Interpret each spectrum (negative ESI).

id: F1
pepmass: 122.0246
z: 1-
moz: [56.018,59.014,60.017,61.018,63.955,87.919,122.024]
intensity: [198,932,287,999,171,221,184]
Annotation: Best ion formula, uncertain: C6H4NO2-. This scan alone may not settle the call. It comes off at 8.5 min. CE 35.

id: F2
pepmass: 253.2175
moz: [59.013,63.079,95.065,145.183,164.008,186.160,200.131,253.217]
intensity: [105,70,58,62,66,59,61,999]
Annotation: Best ion formula, uncertain: C16H29O2-. It comes off at 8.5 min. CE 35.

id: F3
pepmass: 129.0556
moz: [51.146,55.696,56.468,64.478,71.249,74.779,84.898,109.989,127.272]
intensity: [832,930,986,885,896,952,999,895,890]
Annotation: Ion formula C6H9O3-; adduct and structure open. This scan alone may not settle the call. Much of the strong signal is not assigned to this ion. It comes off at 8.3 min. CE 35.

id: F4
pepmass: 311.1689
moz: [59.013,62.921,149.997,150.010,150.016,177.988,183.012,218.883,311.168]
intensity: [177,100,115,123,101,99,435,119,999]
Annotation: Best ion formula, uncertain: C17H27O3S-. This scan alone may not settle the call. The spectrum may be mixed. It comes off at 8.4 min. CE 35.

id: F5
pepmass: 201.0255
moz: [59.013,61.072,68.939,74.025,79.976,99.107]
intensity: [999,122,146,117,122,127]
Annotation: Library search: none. Formula: undetermined. It comes off at 8.4 min. CE 35.

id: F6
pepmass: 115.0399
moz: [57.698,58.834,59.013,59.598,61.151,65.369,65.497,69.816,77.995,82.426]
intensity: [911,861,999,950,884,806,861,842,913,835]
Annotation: Ion formula C5H7O3-; adduct and structure open. This scan alone may not settle the call. Much of the strong signal is not assigned to this ion. The spectrum may be mixed. It comes off at 8.4 min. CE 35.

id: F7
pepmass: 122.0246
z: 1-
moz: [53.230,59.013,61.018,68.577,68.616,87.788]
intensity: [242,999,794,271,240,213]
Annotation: Ion formula C6H4NO2-; adduct and structure open. This scan alone may not settle the call. It comes off at 8.4 min. CE 35.

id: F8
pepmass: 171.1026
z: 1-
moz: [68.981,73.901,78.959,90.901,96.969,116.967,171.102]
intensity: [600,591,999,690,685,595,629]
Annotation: Best ion formula, uncertain: C9H15O3-. This scan alone may not settle the call. Much of the strong signal is not assigned to this ion. It comes off at 8.4 min. CE 35.

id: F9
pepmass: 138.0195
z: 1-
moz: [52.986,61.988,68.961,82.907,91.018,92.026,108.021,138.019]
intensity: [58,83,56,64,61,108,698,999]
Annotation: Ion formula C6H4NO3-; adduct and structure open. It comes off at 8.4 min. CE 35.

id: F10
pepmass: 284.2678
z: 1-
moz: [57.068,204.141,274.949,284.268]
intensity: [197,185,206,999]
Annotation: Ion formula C18H35O2-; adduct and structure open. The selected precursor is its M+1 isotope peak. It comes off at 8.4 min. CE 35.

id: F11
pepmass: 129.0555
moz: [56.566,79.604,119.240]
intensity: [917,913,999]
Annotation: Ion formula C6H9O3-; adduct and structure open. This scan alone may not settle the call. Much of the strong signal is not assigned to this ion. It comes off at 8.4 min. CE 35.

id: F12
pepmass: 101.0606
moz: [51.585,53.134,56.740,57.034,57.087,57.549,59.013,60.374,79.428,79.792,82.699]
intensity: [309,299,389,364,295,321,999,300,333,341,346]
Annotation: Best ion formula, uncertain: C5H9O2-. Much of the strong signal is not assigned to this ion. The spectrum may be mixed. It comes off at 8.5 min. CE 35.

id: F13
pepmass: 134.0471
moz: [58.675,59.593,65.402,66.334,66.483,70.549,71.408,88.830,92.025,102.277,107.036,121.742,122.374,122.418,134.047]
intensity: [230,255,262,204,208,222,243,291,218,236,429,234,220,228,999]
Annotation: Ion formula C5H4N5-; adduct and structure open. Much of the strong signal is not assigned to this ion. It comes off at 8.4 min. CE 35.

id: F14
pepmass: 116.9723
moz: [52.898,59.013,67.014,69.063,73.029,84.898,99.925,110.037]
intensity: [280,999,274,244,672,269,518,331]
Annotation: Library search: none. Formula: undetermined. It comes off at 8.4 min. CE 35.

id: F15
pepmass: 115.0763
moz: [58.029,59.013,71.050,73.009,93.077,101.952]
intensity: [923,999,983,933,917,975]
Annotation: Best ion formula, uncertain: C6H11O2-. Much of the strong signal is not assigned to this ion. The spectrum may be mixed. It comes off at 8.4 min. CE 35.

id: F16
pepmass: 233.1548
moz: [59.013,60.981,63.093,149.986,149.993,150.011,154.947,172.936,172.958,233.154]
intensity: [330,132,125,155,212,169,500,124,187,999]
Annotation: Ion formula C15H21O2-; adduct and structure open. This scan alone may not settle the call. Much of the strong signal is not assigned to this ion. It comes off at 8.4 min. CE 35.

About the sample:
Species: Vibrio cholerae
Instrument: Thermo Fusion Orbitrap
Material: bacterial cells
Strain: N16961 background
Method: hilic neg
Run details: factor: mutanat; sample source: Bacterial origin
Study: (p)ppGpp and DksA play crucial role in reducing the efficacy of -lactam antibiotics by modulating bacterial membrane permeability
